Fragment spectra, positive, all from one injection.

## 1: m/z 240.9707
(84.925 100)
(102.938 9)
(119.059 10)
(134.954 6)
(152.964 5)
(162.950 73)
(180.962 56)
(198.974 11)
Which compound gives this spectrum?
Likely inorganic or metal-containing ion. Observed at 1.7 min.

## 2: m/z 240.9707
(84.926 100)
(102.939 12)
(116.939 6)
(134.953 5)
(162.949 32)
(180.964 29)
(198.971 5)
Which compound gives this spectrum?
Likely inorganic or metal-containing ion. Observed at 0.1 min.

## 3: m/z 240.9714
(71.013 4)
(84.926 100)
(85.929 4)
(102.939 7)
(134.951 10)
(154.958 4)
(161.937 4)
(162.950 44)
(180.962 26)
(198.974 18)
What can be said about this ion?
Likely inorganic or metal-containing ion. Observed at 1.8 min.

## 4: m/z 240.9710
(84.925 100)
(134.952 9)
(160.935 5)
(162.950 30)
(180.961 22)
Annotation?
Likely inorganic or metal-containing ion. Observed at 1.2 min.

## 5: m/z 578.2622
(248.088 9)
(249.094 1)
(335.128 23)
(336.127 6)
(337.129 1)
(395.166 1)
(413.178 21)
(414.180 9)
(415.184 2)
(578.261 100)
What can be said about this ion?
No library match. Tentative formulas, best first: C33H40NO6S+ (score 0.13, explains 87%). Observed at 2.2 min.

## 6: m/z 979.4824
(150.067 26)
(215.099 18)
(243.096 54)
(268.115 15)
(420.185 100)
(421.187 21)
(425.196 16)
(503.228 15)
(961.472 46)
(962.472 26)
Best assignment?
Tentative composition C48H67N8O14+. Observed at 1.3 min.
Fragment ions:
  150.067 C7H8N3O+
  961.472 C48H65N8O13+ loss of H2O

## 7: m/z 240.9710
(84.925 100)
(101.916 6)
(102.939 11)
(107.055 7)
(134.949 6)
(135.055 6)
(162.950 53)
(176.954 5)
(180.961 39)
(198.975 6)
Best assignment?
Likely inorganic or metal-containing ion. Observed at 1.1 min.

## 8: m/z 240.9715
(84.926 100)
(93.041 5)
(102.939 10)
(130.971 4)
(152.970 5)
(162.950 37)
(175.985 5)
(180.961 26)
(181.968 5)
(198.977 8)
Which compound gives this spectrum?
Likely inorganic or metal-containing ion. Observed at 0.4 min.

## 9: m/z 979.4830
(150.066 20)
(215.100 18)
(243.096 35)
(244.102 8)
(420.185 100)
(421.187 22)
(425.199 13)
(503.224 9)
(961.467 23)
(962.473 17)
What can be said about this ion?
Tentative composition C48H67N8O14+. Observed at 1.4 min.
Fragment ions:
  150.066 C7H8N3O+
  961.467 C48H65N8O13+ loss of H2O

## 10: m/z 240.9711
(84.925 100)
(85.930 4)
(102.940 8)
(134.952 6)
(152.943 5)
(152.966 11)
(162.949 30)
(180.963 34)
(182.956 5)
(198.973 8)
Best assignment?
Likely inorganic or metal-containing ion. Observed at 1.8 min.

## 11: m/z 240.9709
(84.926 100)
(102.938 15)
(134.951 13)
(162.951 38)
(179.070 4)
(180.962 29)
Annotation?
Likely inorganic or metal-containing ion. Observed at 0.6 min.

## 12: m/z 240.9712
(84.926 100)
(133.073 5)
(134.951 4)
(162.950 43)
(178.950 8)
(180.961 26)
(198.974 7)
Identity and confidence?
Likely inorganic or metal-containing ion. Observed at 0.6 min.

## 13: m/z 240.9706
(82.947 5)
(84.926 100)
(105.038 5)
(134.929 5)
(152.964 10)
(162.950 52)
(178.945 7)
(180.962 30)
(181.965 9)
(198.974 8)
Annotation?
Likely inorganic or metal-containing ion. Observed at 0.5 min.

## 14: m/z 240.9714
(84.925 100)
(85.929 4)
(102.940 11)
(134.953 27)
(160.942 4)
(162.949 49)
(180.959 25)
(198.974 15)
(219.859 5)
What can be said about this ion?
Likely inorganic or metal-containing ion. Observed at 2.4 min.

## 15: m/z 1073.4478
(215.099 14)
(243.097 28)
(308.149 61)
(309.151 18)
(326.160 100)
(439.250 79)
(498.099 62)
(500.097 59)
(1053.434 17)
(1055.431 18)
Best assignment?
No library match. No formula scored well. Mass differences fit H2O to 1055.431, HF to 1053.434. Observed at 3.5 min.

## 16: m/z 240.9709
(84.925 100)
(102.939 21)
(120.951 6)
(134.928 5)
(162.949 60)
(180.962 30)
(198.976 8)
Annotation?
Likely inorganic or metal-containing ion. Observed at 2.4 min.

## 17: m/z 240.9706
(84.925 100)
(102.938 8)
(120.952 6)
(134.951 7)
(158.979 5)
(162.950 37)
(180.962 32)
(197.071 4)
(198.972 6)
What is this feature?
Likely inorganic or metal-containing ion. Observed at 2.8 min.

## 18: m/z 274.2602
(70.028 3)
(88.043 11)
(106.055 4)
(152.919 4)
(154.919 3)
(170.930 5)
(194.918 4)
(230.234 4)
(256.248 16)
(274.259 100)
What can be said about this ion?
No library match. No formula scored well. Mass differences fit H2O to 256.248. Fragments with one fitting formula: 70.028 C3H4NO+. Observed at 3.7 min.

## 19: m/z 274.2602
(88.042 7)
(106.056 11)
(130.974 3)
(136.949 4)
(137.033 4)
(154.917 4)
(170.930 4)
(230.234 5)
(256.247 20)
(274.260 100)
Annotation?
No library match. No formula scored well. Mass differences fit H2O to 256.247. Observed at 3.6 min.

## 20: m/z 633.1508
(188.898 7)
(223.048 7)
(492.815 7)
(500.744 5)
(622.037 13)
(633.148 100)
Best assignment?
Tentative composition C27H30NaO16+. This scan alone may not settle the call. Observed at 1.9 min.

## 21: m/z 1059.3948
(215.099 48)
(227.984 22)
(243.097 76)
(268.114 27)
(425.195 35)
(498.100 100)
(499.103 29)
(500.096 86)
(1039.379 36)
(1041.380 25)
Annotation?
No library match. No formula scored well. Mass differences fit H2O to 1041.380, HF to 1039.379. Observed at 2.3 min.

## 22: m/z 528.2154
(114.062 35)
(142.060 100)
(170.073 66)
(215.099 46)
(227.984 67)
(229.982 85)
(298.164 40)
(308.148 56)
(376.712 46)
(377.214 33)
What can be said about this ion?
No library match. No formula scored well. Fragments with one fitting formula: 142.060 C5H8N3O2+. Observed at 3.5 min.

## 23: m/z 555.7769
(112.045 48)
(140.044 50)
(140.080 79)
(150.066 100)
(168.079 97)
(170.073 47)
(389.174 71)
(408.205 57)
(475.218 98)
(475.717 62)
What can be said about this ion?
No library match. No formula scored well. Fragments with one fitting formula: 140.044 C5H6N3O2+. Observed at 3.3 min.

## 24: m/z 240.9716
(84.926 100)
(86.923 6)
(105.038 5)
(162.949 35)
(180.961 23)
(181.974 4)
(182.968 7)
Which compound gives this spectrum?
Likely inorganic or metal-containing ion. Observed at 1.8 min.

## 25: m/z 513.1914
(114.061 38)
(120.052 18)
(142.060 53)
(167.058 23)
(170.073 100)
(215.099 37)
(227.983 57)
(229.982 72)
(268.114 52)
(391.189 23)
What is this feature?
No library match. No formula scored well. Observed at 3.1 min.

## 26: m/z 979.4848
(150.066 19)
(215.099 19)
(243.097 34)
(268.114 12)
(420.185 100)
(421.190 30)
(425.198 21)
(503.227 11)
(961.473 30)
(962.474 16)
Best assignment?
Tentative composition C48H67N8O14+. Observed at 1.3 min.
Fragment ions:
  150.066 C7H8N3O+
  961.473 C48H65N8O13+ loss of H2O

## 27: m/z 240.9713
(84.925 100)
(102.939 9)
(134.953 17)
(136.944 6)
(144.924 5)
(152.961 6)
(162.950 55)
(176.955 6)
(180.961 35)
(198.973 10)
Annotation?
Likely inorganic or metal-containing ion. Observed at 0.5 min.

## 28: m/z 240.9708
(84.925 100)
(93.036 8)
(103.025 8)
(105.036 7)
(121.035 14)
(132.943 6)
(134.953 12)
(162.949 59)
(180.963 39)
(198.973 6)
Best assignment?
Likely inorganic or metal-containing ion. Observed at 1.1 min.

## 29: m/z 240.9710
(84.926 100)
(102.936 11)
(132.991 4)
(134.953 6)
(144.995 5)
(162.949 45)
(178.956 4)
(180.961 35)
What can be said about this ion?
Likely inorganic or metal-containing ion. Observed at 2.4 min.

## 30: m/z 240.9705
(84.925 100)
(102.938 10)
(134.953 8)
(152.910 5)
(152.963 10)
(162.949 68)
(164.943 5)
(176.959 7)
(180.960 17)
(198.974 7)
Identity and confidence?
Likely inorganic or metal-containing ion. Observed at 1.2 min.

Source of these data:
Organism: Rivulariaceae (cyanobacteria)
Mass spectrometer: maXis
Method: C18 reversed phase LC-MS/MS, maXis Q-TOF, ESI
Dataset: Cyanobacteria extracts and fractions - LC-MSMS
Tags: Rivulariaceae, Cyanobacteria
